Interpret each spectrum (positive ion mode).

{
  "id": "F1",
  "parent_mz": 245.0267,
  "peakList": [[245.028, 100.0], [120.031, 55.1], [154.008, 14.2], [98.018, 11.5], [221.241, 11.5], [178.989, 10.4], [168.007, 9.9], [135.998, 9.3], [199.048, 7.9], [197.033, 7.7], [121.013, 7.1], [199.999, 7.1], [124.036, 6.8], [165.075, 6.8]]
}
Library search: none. Tentative formulas, best first: C8H10ClN4OS+, score 0.09. Retention 4.1 min.

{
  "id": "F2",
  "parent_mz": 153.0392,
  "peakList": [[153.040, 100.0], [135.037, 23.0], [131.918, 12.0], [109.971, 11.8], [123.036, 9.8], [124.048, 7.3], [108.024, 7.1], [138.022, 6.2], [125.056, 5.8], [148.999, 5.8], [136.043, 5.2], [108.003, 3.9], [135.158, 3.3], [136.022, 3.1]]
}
Tentative composition C5H5N4O2+. A better scan would help confirm this. Retention 4.2 min.

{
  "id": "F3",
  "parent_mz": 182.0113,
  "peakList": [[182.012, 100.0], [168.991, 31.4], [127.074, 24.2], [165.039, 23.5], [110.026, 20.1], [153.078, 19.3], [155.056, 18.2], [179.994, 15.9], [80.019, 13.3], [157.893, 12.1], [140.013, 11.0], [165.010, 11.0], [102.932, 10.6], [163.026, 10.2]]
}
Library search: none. No confident formula. Retention 4.6 min.

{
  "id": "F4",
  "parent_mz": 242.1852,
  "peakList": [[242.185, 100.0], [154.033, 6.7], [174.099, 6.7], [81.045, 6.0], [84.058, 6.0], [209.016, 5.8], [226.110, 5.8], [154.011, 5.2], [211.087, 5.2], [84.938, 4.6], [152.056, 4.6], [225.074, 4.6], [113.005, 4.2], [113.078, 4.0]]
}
Tentative composition C12H24N3O2+. A better scan would help confirm this. Retention 6.6 min.

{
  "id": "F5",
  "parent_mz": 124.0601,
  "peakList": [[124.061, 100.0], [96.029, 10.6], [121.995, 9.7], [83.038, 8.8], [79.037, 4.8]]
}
Tentative composition C3H10NO4+. Retention 7.3 min.

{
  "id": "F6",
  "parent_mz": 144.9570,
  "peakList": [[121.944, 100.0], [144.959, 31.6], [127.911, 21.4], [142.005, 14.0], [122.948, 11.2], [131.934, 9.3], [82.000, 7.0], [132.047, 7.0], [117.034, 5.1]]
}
Likely inorganic or metal-containing ion. A better scan would help confirm this. Retention 7.8 min.

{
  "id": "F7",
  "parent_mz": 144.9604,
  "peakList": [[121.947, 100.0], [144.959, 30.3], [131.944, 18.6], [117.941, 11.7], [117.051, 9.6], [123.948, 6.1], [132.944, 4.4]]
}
Likely inorganic or metal-containing ion. Retention 8.2 min.

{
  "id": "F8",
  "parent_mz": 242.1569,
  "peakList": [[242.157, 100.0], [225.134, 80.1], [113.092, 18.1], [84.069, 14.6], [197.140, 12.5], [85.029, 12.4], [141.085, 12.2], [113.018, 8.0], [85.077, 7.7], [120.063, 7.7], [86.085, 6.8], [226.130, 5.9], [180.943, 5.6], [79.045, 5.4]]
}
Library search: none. No confident formula. Small ions: 85.077 C4H9N2+. Retention 8.5 min.

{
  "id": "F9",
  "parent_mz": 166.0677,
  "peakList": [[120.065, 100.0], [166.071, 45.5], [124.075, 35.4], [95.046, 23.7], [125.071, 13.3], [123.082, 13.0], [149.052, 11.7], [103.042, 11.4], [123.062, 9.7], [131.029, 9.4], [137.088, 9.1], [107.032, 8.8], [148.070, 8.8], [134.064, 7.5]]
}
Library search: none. No confident formula. Small ions: 107.032 C3H7O4+. Retention 8.5 min.

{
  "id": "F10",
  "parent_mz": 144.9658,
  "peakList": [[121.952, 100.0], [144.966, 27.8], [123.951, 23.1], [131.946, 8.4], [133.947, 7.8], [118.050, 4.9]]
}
Likely inorganic or metal-containing ion. A better scan would help confirm this. Retention 8.8 min.

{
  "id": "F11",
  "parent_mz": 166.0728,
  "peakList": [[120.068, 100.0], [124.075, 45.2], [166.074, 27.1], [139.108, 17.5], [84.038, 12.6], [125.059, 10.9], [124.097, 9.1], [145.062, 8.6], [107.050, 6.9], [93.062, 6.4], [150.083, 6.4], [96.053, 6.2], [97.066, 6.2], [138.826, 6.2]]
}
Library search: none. No confident formula. Neutral losses: CH2O2 to 120.068. Small ions: 97.066 C6H9O+. Retention 8.9 min.

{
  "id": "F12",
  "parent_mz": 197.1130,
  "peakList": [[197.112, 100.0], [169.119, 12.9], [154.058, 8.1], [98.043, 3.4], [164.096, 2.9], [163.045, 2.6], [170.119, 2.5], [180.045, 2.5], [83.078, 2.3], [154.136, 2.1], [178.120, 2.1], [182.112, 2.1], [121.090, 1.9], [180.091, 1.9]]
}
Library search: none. No confident formula. Retention 9.1 min.

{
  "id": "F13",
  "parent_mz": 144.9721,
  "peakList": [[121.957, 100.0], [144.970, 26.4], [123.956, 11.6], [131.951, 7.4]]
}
Likely inorganic or metal-containing ion. Retention 9.3 min.

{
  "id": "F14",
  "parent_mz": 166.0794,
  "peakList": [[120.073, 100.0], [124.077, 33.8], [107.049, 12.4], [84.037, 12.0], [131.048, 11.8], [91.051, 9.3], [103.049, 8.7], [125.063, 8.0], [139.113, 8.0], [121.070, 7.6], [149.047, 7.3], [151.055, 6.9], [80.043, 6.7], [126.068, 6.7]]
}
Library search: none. No confident formula. Neutral losses: CH2O2 to 120.073. Small ions: 103.049 C3H7N2O2+. Retention 9.3 min.

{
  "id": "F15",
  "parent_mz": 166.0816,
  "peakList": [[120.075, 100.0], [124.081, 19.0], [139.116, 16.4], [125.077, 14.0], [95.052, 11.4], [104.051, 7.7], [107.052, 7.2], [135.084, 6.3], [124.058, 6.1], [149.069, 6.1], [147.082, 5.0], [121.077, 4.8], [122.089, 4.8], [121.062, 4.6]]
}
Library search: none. Tentative formulas, best first: C4H12N3O4+, score 0.19. Neutral losses: CH2O2 to 120.075. Retention 9.4 min.

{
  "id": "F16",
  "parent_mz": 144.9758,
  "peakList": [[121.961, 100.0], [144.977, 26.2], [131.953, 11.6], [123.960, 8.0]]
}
Likely inorganic or metal-containing ion. Retention 9.7 min.

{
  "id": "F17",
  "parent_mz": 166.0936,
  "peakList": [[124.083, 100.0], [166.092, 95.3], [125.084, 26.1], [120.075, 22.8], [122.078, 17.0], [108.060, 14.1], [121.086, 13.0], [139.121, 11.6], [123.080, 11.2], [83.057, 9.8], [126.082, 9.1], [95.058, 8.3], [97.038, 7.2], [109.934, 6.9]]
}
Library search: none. No confident formula. Neutral losses: C2H2O to 124.083. Small ions: 121.086 C5H13O3+. Retention 10.0 min.

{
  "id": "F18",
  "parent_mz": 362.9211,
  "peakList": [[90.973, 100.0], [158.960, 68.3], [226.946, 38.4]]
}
Likely inorganic or metal-containing ion. Retention 10.0 min.

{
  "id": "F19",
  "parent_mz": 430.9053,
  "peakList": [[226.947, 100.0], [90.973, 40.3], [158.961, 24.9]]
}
Likely inorganic or metal-containing ion. Retention 10.0 min.

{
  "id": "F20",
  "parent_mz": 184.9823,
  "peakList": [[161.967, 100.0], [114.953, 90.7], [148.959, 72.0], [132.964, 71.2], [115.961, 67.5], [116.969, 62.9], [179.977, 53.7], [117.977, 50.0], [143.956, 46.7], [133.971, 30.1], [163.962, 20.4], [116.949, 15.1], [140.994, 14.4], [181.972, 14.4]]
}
Likely inorganic or metal-containing ion. Retention 10.0 min.

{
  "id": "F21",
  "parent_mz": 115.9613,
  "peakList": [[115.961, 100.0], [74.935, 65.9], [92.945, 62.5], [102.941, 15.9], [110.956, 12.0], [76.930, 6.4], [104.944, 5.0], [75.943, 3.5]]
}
Likely inorganic or metal-containing ion. Retention 10.0 min.

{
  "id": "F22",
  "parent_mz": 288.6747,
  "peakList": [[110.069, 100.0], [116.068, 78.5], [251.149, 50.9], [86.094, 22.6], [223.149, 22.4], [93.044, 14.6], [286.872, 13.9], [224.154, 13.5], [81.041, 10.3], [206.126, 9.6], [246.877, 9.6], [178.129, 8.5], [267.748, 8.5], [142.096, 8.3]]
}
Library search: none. No confident formula. Retention 10.0 min.

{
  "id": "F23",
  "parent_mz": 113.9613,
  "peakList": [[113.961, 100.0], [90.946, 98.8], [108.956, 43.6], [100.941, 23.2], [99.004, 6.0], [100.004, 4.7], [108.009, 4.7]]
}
Likely inorganic or metal-containing ion. Retention 10.1 min.

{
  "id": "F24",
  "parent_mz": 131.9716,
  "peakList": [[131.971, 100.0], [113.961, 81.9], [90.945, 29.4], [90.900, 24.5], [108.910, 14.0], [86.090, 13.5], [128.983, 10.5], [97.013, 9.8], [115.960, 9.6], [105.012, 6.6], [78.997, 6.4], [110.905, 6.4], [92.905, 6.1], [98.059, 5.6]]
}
Likely inorganic or metal-containing ion. A better scan would help confirm this. Retention 10.1 min.

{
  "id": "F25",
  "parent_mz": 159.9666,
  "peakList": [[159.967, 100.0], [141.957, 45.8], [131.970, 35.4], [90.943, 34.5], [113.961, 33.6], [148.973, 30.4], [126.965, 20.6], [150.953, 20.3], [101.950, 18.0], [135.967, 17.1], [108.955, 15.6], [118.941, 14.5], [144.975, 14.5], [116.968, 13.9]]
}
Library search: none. No confident formula. Neutral losses: CO to 131.970, CH2O2 to 113.961. Retention 10.1 min.

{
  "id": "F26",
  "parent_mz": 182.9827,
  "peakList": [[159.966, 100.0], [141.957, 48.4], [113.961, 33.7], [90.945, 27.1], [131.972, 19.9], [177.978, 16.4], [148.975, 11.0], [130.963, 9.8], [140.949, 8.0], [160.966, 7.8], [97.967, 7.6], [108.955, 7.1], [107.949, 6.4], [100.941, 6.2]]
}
Likely inorganic or metal-containing ion. Retention 10.1 min.

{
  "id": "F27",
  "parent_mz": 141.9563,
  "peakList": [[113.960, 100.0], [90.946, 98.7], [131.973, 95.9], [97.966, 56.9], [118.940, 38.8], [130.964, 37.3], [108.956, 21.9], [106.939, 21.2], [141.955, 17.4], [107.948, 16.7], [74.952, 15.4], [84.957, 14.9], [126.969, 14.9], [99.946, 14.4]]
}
Likely inorganic or metal-containing ion. Retention 10.1 min.

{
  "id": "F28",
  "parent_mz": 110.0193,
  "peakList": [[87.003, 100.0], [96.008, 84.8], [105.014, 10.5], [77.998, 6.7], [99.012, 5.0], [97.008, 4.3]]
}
Reads as magnesium adduct ion (MgC2H7O2Na+). Retention 10.2 min.

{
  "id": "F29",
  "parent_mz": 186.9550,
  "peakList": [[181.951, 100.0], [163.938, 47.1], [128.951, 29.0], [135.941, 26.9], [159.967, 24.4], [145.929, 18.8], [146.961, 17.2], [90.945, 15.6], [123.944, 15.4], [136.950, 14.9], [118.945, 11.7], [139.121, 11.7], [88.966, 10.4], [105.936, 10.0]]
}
Likely inorganic or metal-containing ion. Retention 10.3 min.

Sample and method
Sample origin: Escherichia coli
Mass spectrometer: maXis 4G
Study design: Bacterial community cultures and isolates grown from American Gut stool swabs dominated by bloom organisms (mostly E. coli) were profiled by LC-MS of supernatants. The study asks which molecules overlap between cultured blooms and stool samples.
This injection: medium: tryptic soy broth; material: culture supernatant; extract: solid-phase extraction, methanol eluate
Study: AMG Bloom Attack
Accession: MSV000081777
